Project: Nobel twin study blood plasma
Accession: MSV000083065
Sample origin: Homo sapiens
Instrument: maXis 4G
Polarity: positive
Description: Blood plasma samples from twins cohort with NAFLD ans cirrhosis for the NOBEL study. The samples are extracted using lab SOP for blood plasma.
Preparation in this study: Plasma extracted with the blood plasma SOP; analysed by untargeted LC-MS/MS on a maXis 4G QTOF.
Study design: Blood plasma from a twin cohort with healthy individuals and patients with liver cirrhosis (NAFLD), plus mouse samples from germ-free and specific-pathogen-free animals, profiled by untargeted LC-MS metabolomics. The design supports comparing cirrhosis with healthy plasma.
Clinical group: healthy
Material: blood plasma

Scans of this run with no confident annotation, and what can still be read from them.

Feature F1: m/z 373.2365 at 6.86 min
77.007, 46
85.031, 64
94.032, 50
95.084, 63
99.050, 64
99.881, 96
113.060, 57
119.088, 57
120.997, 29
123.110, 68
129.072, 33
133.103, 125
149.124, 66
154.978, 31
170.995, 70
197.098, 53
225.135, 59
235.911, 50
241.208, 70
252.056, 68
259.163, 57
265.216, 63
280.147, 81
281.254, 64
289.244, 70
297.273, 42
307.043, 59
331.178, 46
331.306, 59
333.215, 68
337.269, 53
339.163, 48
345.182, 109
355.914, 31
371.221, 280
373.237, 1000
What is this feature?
Best ion formula, uncertain: C21H34NaO4+. This scan alone may not settle the call.

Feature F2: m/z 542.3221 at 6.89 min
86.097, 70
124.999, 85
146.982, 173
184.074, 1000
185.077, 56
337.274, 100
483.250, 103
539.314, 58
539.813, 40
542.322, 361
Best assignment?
Best ion formula, uncertain: C26H50NNaO7P+. Class: Glycerophospholipids. (p = 0.87).
Peak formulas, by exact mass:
m/z 542.322 C26H50NNaO7P+ (precursor)
m/z 483.250 C23H41NaO7P+ (loss of C3H9N)
m/z 337.274 C21H37O3+
m/z 146.982 C2H5NaO4P+
m/z 86.097 C5H12N+

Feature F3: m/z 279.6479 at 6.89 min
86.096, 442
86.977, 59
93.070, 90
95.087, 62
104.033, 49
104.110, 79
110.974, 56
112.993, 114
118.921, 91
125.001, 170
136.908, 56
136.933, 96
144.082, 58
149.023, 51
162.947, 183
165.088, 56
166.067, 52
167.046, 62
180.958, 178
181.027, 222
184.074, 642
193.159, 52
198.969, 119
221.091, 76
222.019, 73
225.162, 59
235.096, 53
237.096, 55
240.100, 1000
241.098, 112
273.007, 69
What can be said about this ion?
No annotation.

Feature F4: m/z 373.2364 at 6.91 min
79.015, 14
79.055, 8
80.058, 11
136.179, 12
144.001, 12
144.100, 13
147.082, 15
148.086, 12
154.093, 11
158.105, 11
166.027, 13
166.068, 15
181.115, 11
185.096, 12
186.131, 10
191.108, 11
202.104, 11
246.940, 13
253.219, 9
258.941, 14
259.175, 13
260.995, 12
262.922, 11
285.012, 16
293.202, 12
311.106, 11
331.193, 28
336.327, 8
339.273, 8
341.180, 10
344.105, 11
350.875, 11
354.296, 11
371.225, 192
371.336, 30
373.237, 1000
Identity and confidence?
Best ion formula, uncertain: C21H34NaO4+. This scan alone may not settle the call.

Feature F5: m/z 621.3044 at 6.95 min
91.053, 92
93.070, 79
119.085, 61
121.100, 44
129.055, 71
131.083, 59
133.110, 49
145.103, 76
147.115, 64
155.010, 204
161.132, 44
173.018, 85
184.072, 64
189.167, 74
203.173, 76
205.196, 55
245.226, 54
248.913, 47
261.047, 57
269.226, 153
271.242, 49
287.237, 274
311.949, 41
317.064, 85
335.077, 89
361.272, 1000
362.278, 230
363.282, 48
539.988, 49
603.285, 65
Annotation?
Probably LPI 20:4, C29H49O12P, as [M+H]+. (p = 0.83).
Peak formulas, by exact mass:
m/z 361.272 C23H37O3+
m/z 335.077 C16H15O8+
m/z 317.064 C9H18O10P+
m/z 287.237 C20H31O+
m/z 271.242 C20H31+
m/z 269.226 C20H29+
m/z 245.226 C18H29+
m/z 205.196 C15H25+
m/z 161.132 C12H17+
m/z 155.010 C3H8O5P+
m/z 129.055 C6H9O3+
m/z 119.085 C9H11+
m/z 93.070 C7H9+
m/z 91.053 C7H7+

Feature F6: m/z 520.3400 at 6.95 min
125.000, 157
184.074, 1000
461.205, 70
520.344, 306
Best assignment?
Likely formula C26H50NO7P ([M+H]+, ion C26H51NO7P+). Class: Glycerophospholipids. (p = 0.93).
Peak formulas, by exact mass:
m/z 520.344 C26H51NO7P+ (precursor)
m/z 184.074 C5H15NO4P+
m/z 125.000 C2H6O4P+

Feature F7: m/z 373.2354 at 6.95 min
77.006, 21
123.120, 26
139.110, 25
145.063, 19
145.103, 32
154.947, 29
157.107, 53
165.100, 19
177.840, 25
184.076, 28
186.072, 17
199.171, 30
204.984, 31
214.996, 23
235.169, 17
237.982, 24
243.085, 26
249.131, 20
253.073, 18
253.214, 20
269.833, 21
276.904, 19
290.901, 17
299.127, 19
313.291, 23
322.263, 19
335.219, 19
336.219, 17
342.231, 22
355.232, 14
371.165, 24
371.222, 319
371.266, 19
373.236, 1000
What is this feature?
Best ion formula, uncertain: C21H34NaO4+. This scan alone may not settle the call.

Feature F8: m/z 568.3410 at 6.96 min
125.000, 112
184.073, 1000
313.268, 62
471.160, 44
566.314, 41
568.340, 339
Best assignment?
Probably LPC 22:6, C30H50NO7P, as [M+H]+. (p = 0.74).
Peak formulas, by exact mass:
m/z 568.340 C30H51NO7P+ (precursor)
m/z 184.073 C5H15NO4P+
m/z 125.000 C2H6O4P+

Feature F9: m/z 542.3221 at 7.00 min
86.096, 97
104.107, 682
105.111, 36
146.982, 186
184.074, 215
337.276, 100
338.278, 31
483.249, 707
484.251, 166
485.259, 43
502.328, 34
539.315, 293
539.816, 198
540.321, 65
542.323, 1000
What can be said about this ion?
Probably LPC 18:2, C26H50NO7P, as [M+Na]+. (p = 0.72).
Peak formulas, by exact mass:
m/z 542.323 C26H50NNaO7P+ (precursor)
m/z 483.249 C23H41NaO7P+ (loss of C3H9N)
m/z 337.276 C21H37O3+
m/z 146.982 C2H5NaO4P+
m/z 104.107 C5H14NO+
m/z 86.096 C5H12N+

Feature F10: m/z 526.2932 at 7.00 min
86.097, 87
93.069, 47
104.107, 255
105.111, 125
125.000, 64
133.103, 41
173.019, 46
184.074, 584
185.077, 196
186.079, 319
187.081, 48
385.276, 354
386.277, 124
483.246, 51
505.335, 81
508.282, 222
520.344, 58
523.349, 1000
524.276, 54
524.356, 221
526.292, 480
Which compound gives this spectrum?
Best ion formula, uncertain: C27H45NO7P+.

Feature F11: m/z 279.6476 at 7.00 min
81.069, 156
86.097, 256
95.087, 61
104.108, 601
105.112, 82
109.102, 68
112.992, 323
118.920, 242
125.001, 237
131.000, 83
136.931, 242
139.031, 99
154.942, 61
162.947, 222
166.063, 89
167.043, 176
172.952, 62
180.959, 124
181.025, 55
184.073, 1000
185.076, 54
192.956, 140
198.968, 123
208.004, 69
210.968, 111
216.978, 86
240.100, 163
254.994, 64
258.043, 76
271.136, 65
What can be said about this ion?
Unassigned.

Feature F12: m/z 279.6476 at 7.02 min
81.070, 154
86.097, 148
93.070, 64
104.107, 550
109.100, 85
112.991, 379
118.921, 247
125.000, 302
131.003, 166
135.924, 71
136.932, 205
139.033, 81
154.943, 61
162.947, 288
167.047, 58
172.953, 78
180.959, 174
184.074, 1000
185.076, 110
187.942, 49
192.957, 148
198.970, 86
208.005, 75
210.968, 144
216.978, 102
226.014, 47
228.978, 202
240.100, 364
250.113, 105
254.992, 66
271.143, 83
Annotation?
No annotation.

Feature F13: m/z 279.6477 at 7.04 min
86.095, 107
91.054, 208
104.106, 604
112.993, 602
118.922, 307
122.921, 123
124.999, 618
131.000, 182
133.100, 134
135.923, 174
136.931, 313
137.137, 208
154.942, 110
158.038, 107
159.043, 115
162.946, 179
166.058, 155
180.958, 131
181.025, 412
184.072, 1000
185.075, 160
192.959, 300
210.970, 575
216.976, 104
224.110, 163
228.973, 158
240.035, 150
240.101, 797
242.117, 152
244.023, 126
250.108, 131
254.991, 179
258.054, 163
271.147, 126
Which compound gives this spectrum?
Not annotated.

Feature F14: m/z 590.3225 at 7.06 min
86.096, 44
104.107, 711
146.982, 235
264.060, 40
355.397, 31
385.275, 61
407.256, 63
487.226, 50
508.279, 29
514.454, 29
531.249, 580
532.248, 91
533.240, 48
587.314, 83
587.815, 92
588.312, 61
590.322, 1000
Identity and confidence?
Probably LPC 22:6, C30H50NO7P, as [M+Na]+. (p = 0.79).
Peak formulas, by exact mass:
m/z 590.322 C30H50NNaO7P+ (precursor)
m/z 531.249 C27H41NaO7P+ (loss of C3H9N)
m/z 508.279 C25H44NNaO6P+ (loss of C5H6O)
m/z 385.275 C25H37O3+
m/z 264.060 C7H16NNaO6P+
m/z 146.982 C2H5NaO4P+
m/z 104.107 C5H14NO+
m/z 86.096 C5H12N+

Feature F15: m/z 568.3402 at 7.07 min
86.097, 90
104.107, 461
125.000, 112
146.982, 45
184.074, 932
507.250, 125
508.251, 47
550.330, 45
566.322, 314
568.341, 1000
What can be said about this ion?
Probably LPC 22:6, C30H50NO7P, as [M+H]+. (p = 0.86).
Peak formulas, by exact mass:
m/z 568.341 C30H51NO7P+ (precursor)
m/z 550.330 C30H49NO6P+ (loss of H2O)
m/z 184.074 C5H15NO4P+
m/z 125.000 C2H6O4P+
m/z 104.107 C5H14NO+
m/z 86.097 C5H12N+
